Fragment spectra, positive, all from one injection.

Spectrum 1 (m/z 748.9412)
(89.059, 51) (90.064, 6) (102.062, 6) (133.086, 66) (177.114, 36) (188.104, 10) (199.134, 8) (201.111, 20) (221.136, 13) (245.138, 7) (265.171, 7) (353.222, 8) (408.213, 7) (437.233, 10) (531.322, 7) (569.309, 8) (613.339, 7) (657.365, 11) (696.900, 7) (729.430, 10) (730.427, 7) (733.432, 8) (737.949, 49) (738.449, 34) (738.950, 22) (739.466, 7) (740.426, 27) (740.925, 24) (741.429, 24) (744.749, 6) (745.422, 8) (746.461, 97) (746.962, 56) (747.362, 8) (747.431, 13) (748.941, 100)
Small ions: 89.059 C4H9O2+. Retention time: 3.5 min.

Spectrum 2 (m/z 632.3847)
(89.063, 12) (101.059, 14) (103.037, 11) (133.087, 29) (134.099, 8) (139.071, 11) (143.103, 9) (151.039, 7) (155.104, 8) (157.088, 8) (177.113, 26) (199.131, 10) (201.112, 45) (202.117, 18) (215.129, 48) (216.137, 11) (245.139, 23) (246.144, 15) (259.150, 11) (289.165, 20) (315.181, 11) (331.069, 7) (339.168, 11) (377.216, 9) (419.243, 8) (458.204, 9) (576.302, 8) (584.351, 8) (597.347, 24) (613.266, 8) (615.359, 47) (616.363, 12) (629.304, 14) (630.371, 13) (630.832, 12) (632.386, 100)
Neutral losses: NH3 to 615.359, H2O + NH3 to 597.347. Retention time: 3.5 min.

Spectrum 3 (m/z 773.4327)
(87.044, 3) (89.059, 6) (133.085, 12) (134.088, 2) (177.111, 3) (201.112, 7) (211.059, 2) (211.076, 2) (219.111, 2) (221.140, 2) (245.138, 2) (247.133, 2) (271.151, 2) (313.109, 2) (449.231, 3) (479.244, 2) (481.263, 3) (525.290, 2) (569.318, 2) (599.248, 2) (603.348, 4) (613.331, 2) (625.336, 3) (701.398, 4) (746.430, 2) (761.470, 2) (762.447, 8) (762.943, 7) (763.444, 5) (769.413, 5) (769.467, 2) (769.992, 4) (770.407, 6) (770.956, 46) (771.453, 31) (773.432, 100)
Small ions: 87.044 C4H7O2+. Retention time: 3.5 min.

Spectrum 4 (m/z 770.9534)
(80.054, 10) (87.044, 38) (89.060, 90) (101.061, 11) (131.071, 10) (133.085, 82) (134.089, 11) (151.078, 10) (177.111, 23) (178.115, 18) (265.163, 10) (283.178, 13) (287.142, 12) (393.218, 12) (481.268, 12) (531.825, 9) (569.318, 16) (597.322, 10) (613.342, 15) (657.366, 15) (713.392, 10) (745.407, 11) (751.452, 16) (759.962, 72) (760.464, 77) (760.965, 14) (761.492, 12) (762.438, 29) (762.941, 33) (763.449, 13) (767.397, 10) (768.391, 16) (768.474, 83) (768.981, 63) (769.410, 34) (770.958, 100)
Small ions: 89.060 C4H9O2+, 87.044 C4H7O2+. Retention time: 3.5 min.

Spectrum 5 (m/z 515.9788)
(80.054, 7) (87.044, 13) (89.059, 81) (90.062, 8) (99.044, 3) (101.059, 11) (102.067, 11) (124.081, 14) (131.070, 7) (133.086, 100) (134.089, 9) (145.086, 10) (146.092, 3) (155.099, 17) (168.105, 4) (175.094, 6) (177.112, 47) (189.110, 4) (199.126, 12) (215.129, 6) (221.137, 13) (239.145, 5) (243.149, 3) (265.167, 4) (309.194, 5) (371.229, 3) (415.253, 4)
Small ions: 145.086 C7H13O3+, 131.070 C6H11O3+, 89.059 C4H9O2+, 87.044 C4H7O2+. Retention time: 3.6 min.

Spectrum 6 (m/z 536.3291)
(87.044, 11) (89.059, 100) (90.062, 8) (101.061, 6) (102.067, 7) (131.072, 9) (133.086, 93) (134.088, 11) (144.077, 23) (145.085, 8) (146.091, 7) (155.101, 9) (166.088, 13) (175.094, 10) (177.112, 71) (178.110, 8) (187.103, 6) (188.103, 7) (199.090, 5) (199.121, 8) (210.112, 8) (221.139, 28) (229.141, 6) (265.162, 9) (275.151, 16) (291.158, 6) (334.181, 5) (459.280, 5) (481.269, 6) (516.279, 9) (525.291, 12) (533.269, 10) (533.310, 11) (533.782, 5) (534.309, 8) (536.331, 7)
Small ions: 144.077 C5H10N3O2+, 89.059 C4H9O2+, 87.044 C4H7O2+. Candidate ion formulas, none certain: C23H46N5O9+ (70% of fragment height). Retention time: 3.6 min.

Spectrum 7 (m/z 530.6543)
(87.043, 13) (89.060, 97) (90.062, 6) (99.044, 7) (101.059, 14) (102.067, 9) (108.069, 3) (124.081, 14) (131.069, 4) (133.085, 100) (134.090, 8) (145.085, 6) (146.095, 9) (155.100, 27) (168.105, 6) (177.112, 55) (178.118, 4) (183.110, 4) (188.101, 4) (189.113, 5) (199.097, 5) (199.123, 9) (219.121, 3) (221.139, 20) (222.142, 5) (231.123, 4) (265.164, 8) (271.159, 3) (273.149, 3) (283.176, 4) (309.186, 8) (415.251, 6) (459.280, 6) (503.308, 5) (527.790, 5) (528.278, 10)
Small ions: 99.044 C5H7O2+, 89.060 C4H9O2+. Retention time: 3.6 min.

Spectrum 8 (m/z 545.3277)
(80.054, 7) (87.044, 12)(C4H7O2+) (89.060, 93)(C4H9O2+) (90.064, 4) (101.062, 8) (102.067, 7) (111.071, 3) (124.080, 14) (133.086, 100) (134.089, 10) (144.076, 8) (145.082, 9) (146.092, 8) (155.099, 18) (166.088, 3) (168.107, 7) (175.092, 5) (177.113, 65) (178.114, 5) (189.114, 5) (199.127, 15) (205.122, 4) (221.138, 28)(C10H21O5+) (265.161, 6) (283.165, 4) (309.181, 3) (317.165, 4) (393.210, 4) (459.284, 4)
Best ion formula, uncertain: C23H49N2O12+. Another ion of the same compound would help confirm this. Confidence 0.73. Retention time: 3.6 min.

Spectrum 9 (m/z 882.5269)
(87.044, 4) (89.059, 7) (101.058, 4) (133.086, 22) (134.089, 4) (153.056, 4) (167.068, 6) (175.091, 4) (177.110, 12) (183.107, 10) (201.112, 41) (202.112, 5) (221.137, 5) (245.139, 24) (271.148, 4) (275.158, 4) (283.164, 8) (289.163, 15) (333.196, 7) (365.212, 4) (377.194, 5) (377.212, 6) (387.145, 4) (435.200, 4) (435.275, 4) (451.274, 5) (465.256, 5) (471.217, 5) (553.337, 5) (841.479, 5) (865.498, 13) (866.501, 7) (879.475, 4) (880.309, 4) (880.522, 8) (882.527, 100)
Neutral losses: NH3 to 865.498. Small ions: 89.059 C4H9O2+, 87.044 C4H7O2+. Retention time: 3.6 min.

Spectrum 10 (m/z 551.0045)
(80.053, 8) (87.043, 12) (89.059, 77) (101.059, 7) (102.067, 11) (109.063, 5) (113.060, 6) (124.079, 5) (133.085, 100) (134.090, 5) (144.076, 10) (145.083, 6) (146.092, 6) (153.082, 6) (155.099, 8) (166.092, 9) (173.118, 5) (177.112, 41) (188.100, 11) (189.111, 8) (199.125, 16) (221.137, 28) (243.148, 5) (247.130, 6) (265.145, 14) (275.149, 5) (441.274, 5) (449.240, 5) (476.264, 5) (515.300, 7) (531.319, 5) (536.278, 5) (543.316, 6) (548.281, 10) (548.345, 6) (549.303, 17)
Small ions: 146.092 C5H12N3O2+, 89.059 C4H9O2+. Retention time: 3.6 min.

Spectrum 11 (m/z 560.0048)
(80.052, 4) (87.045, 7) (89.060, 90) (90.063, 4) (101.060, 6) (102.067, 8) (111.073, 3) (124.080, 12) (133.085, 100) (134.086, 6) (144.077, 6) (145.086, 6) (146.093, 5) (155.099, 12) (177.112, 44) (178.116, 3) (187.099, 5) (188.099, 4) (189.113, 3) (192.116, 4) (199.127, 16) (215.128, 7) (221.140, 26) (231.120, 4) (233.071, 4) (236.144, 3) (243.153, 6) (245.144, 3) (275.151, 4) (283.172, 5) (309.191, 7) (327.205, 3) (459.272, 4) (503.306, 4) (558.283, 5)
Small ions: 145.086 C7H13O3+, 101.060 C5H9O2+, 89.060 C4H9O2+. Retention time: 3.6 min.

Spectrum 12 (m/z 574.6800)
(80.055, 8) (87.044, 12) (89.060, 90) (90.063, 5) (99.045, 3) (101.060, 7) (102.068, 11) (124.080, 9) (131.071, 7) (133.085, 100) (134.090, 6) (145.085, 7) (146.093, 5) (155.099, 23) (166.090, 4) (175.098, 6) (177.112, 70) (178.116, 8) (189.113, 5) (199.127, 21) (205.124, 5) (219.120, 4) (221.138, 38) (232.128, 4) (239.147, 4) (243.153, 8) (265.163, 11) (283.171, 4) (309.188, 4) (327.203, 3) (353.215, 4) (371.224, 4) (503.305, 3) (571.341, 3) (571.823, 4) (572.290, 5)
Small ions: 101.060 C5H9O2+, 89.060 C4H9O2+, 87.044 C4H7O2+. Retention time: 3.7 min.

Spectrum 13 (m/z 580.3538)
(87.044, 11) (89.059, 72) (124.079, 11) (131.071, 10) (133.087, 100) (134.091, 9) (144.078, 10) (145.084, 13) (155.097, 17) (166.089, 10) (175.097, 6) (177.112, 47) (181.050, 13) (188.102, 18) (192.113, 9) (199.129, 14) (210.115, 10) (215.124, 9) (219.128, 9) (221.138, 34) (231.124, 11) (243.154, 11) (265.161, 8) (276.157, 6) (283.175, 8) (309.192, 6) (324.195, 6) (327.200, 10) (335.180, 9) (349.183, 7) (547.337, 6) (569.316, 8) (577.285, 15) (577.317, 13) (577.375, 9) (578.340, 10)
Small ions: 89.059 C4H9O2+, 87.044 C4H7O2+. Retention time: 3.7 min.

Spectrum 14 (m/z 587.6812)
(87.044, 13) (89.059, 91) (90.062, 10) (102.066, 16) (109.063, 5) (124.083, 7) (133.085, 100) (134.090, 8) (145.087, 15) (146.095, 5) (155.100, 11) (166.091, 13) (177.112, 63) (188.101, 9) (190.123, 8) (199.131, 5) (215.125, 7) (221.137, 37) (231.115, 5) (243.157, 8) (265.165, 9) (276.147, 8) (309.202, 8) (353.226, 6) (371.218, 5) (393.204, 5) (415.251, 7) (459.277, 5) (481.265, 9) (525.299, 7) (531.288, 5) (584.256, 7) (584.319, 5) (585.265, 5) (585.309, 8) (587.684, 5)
Small ions: 89.059 C4H9O2+, 87.044 C4H7O2+. Retention time: 3.7 min.

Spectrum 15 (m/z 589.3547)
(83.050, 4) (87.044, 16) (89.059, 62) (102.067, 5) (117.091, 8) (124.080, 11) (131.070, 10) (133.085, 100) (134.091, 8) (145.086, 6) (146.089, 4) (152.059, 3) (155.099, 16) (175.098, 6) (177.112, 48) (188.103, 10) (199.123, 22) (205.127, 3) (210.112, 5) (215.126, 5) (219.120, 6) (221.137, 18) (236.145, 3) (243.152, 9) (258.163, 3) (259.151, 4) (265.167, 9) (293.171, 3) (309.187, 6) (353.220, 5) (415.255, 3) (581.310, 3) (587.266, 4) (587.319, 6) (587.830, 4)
Small ions: 131.070 C6H11O3+, 117.091 C6H13O2+, 89.059 C4H9O2+, 87.044 C4H7O2+. Retention time: 3.7 min.

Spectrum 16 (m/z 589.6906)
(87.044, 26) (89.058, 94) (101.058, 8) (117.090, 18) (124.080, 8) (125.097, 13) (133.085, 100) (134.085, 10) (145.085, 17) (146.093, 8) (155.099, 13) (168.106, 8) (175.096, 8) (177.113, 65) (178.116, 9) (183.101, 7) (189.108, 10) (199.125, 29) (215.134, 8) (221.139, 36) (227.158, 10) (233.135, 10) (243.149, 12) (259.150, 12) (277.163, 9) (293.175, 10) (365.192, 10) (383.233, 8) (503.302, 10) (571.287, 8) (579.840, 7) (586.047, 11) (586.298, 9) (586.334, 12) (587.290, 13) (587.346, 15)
Small ions: 145.085 C7H13O3+, 87.044 C4H7O2+. Retention time: 3.7 min.
